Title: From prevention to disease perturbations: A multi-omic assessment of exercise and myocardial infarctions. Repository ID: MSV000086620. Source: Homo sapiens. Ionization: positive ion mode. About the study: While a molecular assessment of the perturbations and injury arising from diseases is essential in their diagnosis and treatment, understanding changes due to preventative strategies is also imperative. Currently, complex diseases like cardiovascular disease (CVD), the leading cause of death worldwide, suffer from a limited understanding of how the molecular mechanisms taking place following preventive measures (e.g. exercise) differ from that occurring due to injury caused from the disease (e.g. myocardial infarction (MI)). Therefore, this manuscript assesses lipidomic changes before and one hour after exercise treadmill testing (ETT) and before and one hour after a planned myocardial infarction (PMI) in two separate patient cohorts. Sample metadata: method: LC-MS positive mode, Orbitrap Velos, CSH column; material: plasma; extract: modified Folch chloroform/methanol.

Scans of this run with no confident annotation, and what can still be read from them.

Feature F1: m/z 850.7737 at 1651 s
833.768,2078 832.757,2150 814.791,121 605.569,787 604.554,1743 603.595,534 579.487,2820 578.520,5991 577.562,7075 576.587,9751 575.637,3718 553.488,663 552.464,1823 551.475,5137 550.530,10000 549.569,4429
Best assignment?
Best ion formula, uncertain: C53H102NO6+. The selected precursor is its M+2 isotope peak.

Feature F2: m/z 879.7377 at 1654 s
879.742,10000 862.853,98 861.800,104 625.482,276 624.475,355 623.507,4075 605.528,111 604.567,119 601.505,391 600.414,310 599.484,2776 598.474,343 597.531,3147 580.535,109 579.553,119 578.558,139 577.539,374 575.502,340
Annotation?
Ion formula C55H100NaO6+; adduct and structure open. A better scan would help confirm this.

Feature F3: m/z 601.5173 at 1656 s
601.519,10000[C39H69O4+ (precursor)] 545.494,838[C36H65O3+] 265.253,1643[C18H33O+] 263.237,2051[C18H31O+] 247.242,801[C18H31+] 245.227,665[C18H29+] 163.148,882[C12H19+] 149.133,1382[C11H17+] 137.133,919[C10H17+] 135.117,2207[C10H15+] 123.117,1709[C9H15+] 121.101,2257[C9H13+] 111.117,655[C8H15+] 109.101,2925[C8H13+] 107.085,968[C8H11+] 97.101,1354[C7H13+] 95.085,4124[C7H11+] 93.070,989[C7H9+]
Identity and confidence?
Best ion formula, uncertain: C39H69O4+. Confidence 0.85.

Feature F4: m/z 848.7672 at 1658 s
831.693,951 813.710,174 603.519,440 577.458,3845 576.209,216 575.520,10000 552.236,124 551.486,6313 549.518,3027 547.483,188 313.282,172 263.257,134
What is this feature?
Ion formula C53H102NO6+; adduct and structure open. A better scan would help confirm this.

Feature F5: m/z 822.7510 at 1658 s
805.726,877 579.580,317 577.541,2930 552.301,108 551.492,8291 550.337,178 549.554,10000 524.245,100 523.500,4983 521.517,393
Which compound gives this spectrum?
Best ion formula, uncertain: C51H100NO6+.

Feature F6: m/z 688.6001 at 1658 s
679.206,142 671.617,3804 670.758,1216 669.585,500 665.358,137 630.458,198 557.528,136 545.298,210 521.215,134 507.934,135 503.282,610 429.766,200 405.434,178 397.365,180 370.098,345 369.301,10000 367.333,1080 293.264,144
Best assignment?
Best ion formula, uncertain: C47H78NO2+. A better scan would help confirm this.

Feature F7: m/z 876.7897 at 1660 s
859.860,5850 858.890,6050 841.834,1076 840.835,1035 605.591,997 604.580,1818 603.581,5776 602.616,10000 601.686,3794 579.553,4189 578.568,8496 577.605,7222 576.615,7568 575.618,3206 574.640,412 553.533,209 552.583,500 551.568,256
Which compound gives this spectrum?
Best ion formula, uncertain: C55H104NO6+. The selected precursor is its M+2 isotope peak.

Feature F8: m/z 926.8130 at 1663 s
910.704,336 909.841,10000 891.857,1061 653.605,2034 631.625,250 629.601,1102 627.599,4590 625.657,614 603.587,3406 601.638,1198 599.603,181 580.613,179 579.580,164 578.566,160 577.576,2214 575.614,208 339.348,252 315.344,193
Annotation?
Best ion formula, uncertain: C59H108NO6+. A better scan would help confirm this.

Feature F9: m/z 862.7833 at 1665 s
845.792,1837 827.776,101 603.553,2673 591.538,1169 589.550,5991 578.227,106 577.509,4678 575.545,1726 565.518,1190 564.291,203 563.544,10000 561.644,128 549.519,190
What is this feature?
Ion formula C54H104NO6+; adduct and structure open.

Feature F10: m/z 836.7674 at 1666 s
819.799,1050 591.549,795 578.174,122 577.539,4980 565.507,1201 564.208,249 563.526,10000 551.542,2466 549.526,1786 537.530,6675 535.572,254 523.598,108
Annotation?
Best ion formula, uncertain: C52H102NO6+.

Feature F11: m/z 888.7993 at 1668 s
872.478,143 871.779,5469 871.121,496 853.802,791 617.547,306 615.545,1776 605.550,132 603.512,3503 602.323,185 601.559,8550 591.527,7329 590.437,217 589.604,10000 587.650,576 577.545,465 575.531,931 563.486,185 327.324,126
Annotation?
Ion formula C56H106NO6+; adduct and structure open.

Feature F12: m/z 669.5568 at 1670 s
669.558,6162[C45H74NaO2+ (precursor)] 370.355,283 369.352,1343[C27H45+] 302.217,1324 301.214,10000[C18H30NaO2+] 259.242,145 257.226,155 243.211,199 215.180,157 175.148,291 161.133,538[C12H17+] 149.132,309 147.117,598[C11H15+] 135.117,378 123.117,149 121.101,146 109.101,284 95.085,261
What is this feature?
Tentatively the lipid CE 18:3 (C45H74O2, [M+Na]+). Confidence 0.55.

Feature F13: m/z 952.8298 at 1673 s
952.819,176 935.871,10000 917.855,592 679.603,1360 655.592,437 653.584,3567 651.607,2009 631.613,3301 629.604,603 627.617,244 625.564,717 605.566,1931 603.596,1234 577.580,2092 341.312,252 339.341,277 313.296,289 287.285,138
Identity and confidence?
Best ion formula, uncertain: C61H110NO6+.

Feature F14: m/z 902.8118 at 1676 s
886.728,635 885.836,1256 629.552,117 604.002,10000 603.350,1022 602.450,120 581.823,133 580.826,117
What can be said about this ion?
Ion formula C57H108NO6+; adduct and structure open. A better scan would help confirm this. Some main peaks are unassigned, so the spectrum may be mixed.

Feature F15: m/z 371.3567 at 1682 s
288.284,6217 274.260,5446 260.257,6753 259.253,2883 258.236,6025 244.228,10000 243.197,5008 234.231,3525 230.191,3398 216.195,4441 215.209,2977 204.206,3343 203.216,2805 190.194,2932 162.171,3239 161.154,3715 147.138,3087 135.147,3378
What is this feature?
Small ions: 162.171 C6H20N5+, 161.154 C9H21O2+, 147.138 C8H19O2+. No formula scored well. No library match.
